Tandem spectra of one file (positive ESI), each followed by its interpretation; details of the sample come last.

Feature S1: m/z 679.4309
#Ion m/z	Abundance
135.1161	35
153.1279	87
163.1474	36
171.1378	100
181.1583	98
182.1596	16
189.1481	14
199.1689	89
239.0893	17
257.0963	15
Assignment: Tentatively CCCCCCCCCC(CC(=O)OC(CCCCCCC)CC(=O)O)OC1OC(C)C(O)C(O)C1OC1OC(C)C(O)C(O)C1O or a related isomer (C34H62O13, [M+H]+). Confidence 0.52. Elutes at 333 s.
Peak formulas, by exact mass: 135.1161: C10H15+ | 153.1279: C10H17O+ | 163.1474: C12H19+ | 171.1378: C10H19O2+ | 181.1583: C12H21O+ | 189.1481: C10H21O3+ | 199.1689: C12H23O2+ | 239.0893: C12H15O5+ | 257.0963: C19H13O+
Possible structures for C34H62O13 [M+H]+ (probability): CCCCCCCCCC(CC(=O)OC(CCCCCCC)CC(=O)O)OC1OC(C)C(O)C(O)C1OC1OC(C)C(O)C(O)C1O, p=0.18 | CCCCCCCCCC(CC(=O)O)OC(=O)CC(CCCCCCC)OC1OC(C)C(O)C(O)C1OC1OC(C)C(O)C(O)C1O, p=0.14 | other, p=0.68

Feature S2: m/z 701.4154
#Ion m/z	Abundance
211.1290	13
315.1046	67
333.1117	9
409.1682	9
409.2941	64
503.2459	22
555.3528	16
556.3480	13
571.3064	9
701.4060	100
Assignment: Ion C34H62NaO13+, likely [M+Na]+ of C34H62O13; structure open. This scan alone may not settle the call. Confidence 0.91. Elutes at 334 s.
Peak formulas, by exact mass: 211.1290: C10H20NaO3+ | 571.3064: C27H48NaO11+ (C7H14O2 lost) | 701.4060: precursor
Possible structures for C34H62O13 [M+Na]+ (probability): CCCCCCCCCC(CC(=O)O)OC(=O)CC(CCCCCCC)OC1OC(C)C(O)C(O)C1OC1OC(C)C(O)C(O)C1O, p=0.30 | other, p=0.70

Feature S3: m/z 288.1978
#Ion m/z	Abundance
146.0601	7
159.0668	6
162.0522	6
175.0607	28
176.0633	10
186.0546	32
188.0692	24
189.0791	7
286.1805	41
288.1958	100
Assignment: Composition C18H26NO2+; not identified further. Elutes at 342 s.

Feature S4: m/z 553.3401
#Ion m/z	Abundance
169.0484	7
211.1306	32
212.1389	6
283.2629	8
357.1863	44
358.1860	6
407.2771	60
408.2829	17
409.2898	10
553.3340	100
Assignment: Ion C28H50NaO9+, likely [M+Na]+ of C28H50O9; structure open. This scan alone may not settle the call. Confidence 0.84. Elutes at 345 s.
Peak formulas, by exact mass: 283.2629: C18H35O2+ | 357.1863: C16H30NaO7+ (C12H20O2 lost) | 407.2771: C22H40NaO5+ (C6H10O4 lost) | 409.2898: C22H42NaO5+ (C6H8O4 lost) | 553.3340: precursor
Possible structures for C28H50O9 [M+Na]+ (probability): CCCCCCC=CCC(CC(=O)OC(CCCCCCC)CC(=O)O)OC1OC(C)C(O)C(O)C1O, p=0.16 | CCCCCCCC=CC(CC(=O)O)OC(=O)CC(CCCCCCC)OC1OC(C)C(O)C(O)C1O (in silico), p=0.05 | other, p=0.79

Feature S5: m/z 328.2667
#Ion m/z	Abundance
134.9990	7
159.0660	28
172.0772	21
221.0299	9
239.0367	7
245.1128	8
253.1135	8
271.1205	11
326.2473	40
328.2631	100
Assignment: Tentative composition C22H34NO+. This scan alone may not settle the call. Elutes at 345 s.

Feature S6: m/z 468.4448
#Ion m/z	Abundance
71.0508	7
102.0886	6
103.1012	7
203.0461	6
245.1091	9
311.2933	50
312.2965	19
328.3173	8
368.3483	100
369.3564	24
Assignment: Tentatively CCCCCCCCCCCCCCCCCC(=O)OCCN1C(C)(C)CC(O)CC1(C)C or a related isomer (C29H57NO3, [M+H]+). Class: Fatty Acyls. This scan alone may not settle the call. Confidence 0.70. Elutes at 347 s.
Peak formulas, by exact mass: 71.0508: C4H7O+ | 311.2933: C20H39O2+ (C9H19NO lost) | 328.3173: C20H42NO2+ (C9H16O lost) | 368.3483: C23H46NO2+ (C6H12O lost)
Possible structures for C29H57NO3 [M+H]+ (probability): CCCCCCCCCCCCCCCCCC(=O)OCCN1C(C)(C)CC(O)CC1(C)C, p=0.70 | other, p=0.30

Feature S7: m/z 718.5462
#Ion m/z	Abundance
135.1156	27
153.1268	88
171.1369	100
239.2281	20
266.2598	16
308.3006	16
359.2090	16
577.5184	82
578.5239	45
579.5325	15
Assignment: Tentatively the lipid PE 34:1 (C39H76NO8P, [M+H]+). This scan alone may not settle the call. Confidence 0.65. Elutes at 347 s.
Peak formulas, by exact mass: 135.1156: C10H15+ | 153.1268: C10H17O+ | 171.1369: C10H19O2+ | 577.5184: C37H69O4+ (C2H8NO4P lost) | 578.5239: C33H73NO4P+ (C6H4O4 lost)

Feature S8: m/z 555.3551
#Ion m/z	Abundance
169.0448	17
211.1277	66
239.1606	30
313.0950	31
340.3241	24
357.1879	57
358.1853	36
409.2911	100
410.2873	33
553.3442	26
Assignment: Tentatively CCCCCCCCCC(CC(=O)O)OC(=O)CC(CCCCCCC)OC1OC(C)C(O)C(O)C1O or a related isomer (C28H52O9, [M+Na]+). This scan alone may not settle the call. Confidence 0.50. Elutes at 349 s.
Peak formulas, by exact mass: 239.1606: C12H24NaO3+ | 409.2911: C22H42NaO5+ (C6H10O4 lost)
Possible structures for C28H52O9 [M+Na]+ (probability): CCCCCCCCCC(CC(=O)O)OC(=O)CC(CCCCCCC)OC1OC(C)C(O)C(O)C1O, p=0.34 | CCCCCCCCCC(CC(=O)OC(CCCCCCC)CC(=O)O)OC1OC(C)C(O)C(O)C1O, p=0.11 | other, p=0.55

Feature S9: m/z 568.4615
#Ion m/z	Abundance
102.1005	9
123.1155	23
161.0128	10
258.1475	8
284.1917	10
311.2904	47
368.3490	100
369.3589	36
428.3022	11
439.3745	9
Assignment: Ion C33H62NO6+, likely [M+H]+ of C33H61NO6; structure open. This scan alone may not settle the call. Confidence 0.74. Elutes at 351 s.
Peak formulas, by exact mass: 123.1155: C9H15+ | 258.1475: C16H20NO2+ | 368.3490: C23H46NO2+ | 428.3022: C23H42NO6+ (C10H20 lost) | 439.3745: C27H51O4+ (C6H11NO2 lost)
Possible structures for C33H61NO6 [M+H]+ (probability): CCCCCCCCCCCCCCCCCC(=O)OCCN1C(C)(C)CC(OC(=O)CCC(=O)O)CC1(C)C (in silico), p=0.15 | other, p=0.85

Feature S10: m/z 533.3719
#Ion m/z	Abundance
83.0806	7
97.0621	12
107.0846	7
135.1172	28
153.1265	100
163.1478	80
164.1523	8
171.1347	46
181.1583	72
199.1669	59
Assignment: Tentatively CCCCCCCCCC(CC(=O)OC(CCCCCCC)CC(=O)O)OC1OC(C)C(O)C(O)C1O or a related isomer (C28H52O9, [M+H]+). Class: Fatty Acyls. Confidence 0.52. Elutes at 358 s.
Peak formulas, by exact mass: 107.0846: C8H11+ | 135.1172: C10H15+ | 153.1265: C10H17O+ | 163.1478: C12H19+ | 181.1583: C12H21O+ | 199.1669: C12H23O2+
Possible structures for C28H52O9 [M+H]+ (probability): CCCCCCCCCC(CC(=O)OC(CCCCCCC)CC(=O)O)OC1OC(C)C(O)C(O)C1O, p=0.26 | CCCCCCCCCC(CC(=O)O)OC(=O)CC(CCCCCCC)OC1OC(C)C(O)C(O)C1O, p=0.18 | other, p=0.56

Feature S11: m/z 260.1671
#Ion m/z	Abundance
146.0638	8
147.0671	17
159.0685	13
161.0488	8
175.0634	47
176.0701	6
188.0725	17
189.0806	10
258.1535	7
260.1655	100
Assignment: [M+H]+ of C16H21NO2; best candidate, uncertain: 2-heptyl-3-hydroxy-4(1H)-Quinolone, CCCCCCCc1nc2ccccc2c(O)c1O. Confidence 0.52. Elutes at 369 s.
Peak formulas, by exact mass: 176.0701: C10H10NO2+ (C6H12 lost) | 188.0725: C11H10NO2+ (C5H12 lost) | 260.1655: precursor
Possible structures for C16H21NO2 [M+H]+ (probability): 2-heptyl-3-hydroxy-4(1H)-Quinolone, CCCCCCCc1nc2ccccc2c(O)c1O, p=0.52 | other, p=0.48

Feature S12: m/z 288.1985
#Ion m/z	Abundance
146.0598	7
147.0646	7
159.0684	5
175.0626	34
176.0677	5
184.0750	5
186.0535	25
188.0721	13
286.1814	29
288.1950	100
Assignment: Composition C18H26NO2+; not identified further. Elutes at 378 s.

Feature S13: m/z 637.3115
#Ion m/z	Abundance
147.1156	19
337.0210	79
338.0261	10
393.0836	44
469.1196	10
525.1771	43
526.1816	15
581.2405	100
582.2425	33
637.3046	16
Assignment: Tentative composition C33H51O8P2+. Confidence 0.58. Elutes at 384 s.
Peak formulas, by exact mass: 147.1156: C11H15+ | 393.0836: C15H23O8P2+ | 469.1196: C21H27O8P2+ (C12H24 lost) | 525.1771: C25H35O8P2+ (C8H16 lost) | 581.2405: C29H43O8P2+ (C4H8 lost) | 637.3046: precursor
Possible structures for C33H50O8P2 [M+H]+ (probability): CC(C)(C)c1ccc(OP2(=O)OCC3(CO2)COP(=O)(Oc2ccc(C(C)(C)C)cc2C(C)(C)C)OC3)c(C(C)(C)C)c1, p=0.47 | other, p=0.53

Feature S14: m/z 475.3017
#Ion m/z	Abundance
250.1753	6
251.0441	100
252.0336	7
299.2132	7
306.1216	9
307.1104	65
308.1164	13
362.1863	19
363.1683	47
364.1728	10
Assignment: [M+H]+ of C28H43O4P; best candidate, uncertain: bis(2,4-ditert-butylphenyl) hydrogen phosphate, CC(C)(C)c1ccc(OP(=O)(O)Oc2ccc(C(C)(C)C)cc2C(C)(C)C)c(C(C)(C)C)c1. Confidence 0.67. Elutes at 390 s.
Peak formulas, by exact mass: 251.0441: C12H12O4P+ | 307.1104: C16H20O4P+ (C12H24 lost) | 363.1683: C20H28O4P+ (C8H16 lost)
Possible structures for C28H43O4P [M+H]+ (probability): bis(2,4-ditert-butylphenyl) hydrogen phosphate, CC(C)(C)c1ccc(OP(=O)(O)Oc2ccc(C(C)(C)C)cc2C(C)(C)C)c(C(C)(C)C)c1, p=0.67 | other, p=0.33

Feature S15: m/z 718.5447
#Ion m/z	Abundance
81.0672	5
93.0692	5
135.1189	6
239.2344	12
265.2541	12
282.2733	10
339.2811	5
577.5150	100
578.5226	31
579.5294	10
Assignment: Composition C39H77NO8P+; not identified further. This scan alone may not settle the call. Confidence 0.90. Elutes at 394 s.
Peak formulas, by exact mass: 93.0692: C7H9+ | 239.2344: C16H31O+ | 265.2541: C18H33O+ | 577.5150: C37H69O4+ (C2H8NO4P lost) | 578.5226: C33H73NO4P+ (C6H4O4 lost)

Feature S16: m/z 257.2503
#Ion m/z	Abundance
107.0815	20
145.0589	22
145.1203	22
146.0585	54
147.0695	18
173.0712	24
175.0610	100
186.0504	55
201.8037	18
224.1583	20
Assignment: Tentative composition C16H33O2+. This scan alone may not settle the call. Much of the strong signal is not assigned to this ion. Elutes at 396 s.

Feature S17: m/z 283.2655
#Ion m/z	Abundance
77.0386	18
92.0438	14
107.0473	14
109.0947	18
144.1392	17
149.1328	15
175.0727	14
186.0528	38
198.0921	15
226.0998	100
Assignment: Tentative composition C18H35O2+. This scan alone may not settle the call. Much of the strong signal is not assigned to this ion. Elutes at 397 s.

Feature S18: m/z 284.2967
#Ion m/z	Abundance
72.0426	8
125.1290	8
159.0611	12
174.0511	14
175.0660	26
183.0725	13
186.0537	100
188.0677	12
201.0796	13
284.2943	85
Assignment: Tentative composition C18H38NO+. This scan alone may not settle the call. Much of the strong signal is not assigned to this ion. Elutes at 403 s.

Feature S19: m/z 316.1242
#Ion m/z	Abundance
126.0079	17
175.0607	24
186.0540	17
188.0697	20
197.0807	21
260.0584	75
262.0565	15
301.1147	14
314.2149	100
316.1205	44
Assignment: Tentative composition C17H19ClN3O+. This scan alone may not settle the call. Elutes at 425 s.

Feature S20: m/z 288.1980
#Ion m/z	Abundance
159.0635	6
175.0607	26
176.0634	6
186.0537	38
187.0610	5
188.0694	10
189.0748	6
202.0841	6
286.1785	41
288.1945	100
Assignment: Composition C18H26NO2+; not identified further. Elutes at 430 s.

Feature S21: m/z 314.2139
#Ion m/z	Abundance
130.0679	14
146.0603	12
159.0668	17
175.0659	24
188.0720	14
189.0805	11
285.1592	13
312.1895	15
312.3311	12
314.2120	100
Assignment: Tentative composition C20H28NO2+. This scan alone may not settle the call. Elutes at 430 s.

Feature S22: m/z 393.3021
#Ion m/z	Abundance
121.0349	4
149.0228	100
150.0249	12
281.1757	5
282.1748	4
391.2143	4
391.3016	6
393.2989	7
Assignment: Tentative composition C22H42NaO4+. This scan alone may not settle the call. Elutes at 430 s.

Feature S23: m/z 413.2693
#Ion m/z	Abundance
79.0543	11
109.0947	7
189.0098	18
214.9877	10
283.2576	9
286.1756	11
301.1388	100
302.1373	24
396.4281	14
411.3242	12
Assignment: Tentative composition C24H38NaO4+. Confidence 0.82. Elutes at 432 s.
Peak formulas, by exact mass: 79.0543: C6H7+ | 301.1388: C16H22NaO4+ (C8H16 lost)
Possible structures for C24H38O4 [M+Na]+ (probability): Dioctyl Phthalate, CCCCCCCCOC(=O)c1ccccc1C(=O)OCCCCCCCC, p=0.23 | Diisooctyl phthalate, CC(C)CCCCCOC(=O)c1ccccc1C(=O)OCCCCCC(C)C, p=0.04 | other, p=0.73

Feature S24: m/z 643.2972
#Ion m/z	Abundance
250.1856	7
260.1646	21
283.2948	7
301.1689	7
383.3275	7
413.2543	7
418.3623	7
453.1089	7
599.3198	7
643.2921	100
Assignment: Tentative composition C33H50NaO7P2+. This ion alone may not settle the call. Confidence 0.54. Elutes at 434 s.

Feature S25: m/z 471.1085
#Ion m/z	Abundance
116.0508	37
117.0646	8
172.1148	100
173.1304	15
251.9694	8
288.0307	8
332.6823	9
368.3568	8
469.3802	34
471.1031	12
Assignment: Tentative composition C26H16N4NaO4+. This ion alone may not settle the call. Much of the strong signal is not assigned to this ion. Elutes at 440 s.

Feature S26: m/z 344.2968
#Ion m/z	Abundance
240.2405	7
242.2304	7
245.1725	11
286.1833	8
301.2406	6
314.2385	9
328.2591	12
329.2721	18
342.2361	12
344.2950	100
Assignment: Tentative composition C23H38NO+. This scan alone may not settle the call. Elutes at 449 s.

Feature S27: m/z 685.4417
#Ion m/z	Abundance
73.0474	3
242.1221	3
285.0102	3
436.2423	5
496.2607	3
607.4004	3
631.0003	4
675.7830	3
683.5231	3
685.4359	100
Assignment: Tentative composition C42H63NaO4P+. This ion alone may not settle the call. Elutes at 467 s.

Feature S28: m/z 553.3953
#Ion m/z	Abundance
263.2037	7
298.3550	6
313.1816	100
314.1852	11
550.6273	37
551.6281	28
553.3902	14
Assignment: Tentative composition C30H58NaO5S+. This scan alone may not settle the call. Confidence 0.63. Elutes at 471 s.
Peak formulas, by exact mass: 263.2037: C14H31O2S+ | 553.3902: precursor
Possible structures for C30H58O5S [M+Na]+ (probability): Didodecyl 3,3'-sulphinylbispropionate, CCCCCCCCCCCCOC(=O)CC[S+]([O-])CCC(=O)OCCCCCCCCCCCC, p=0.20 | other, p=0.80

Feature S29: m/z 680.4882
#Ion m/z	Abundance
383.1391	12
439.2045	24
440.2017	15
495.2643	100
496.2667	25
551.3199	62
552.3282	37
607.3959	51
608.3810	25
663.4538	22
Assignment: Tentative composition C42H67NO4P+. Class: Organic phosphoric acids and derivatives. Confidence 0.86. Elutes at 474 s.
Peak formulas, by exact mass: 383.1391: C22H24O4P+ | 439.2045: C26H32O4P+ | 440.2017: C25H31NO4P+ | 495.2643: C30H40O4P+ (C12H27N lost) | 552.3282: C33H47NO4P+ (C9H20 lost) | 607.3959: C38H56O4P+ (C4H11N lost) | 608.3810: C37H55NO4P+ (C5H12 lost) | 663.4538: C42H64O4P+ (NH3 lost)

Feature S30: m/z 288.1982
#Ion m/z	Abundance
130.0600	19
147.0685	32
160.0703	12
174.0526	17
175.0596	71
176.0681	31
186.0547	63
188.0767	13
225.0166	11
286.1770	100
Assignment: Tentative composition C18H26NO2+. This scan alone may not settle the call. Elutes at 480 s.

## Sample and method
Sample origin: Pseudomonas aeruginosa
Mass spectrometer: microTOF LC
Study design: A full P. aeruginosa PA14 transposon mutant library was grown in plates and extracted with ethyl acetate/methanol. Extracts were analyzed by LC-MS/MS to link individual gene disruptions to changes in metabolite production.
Extract: ethyl acetate/methanol
Strain: PA14
Genotype: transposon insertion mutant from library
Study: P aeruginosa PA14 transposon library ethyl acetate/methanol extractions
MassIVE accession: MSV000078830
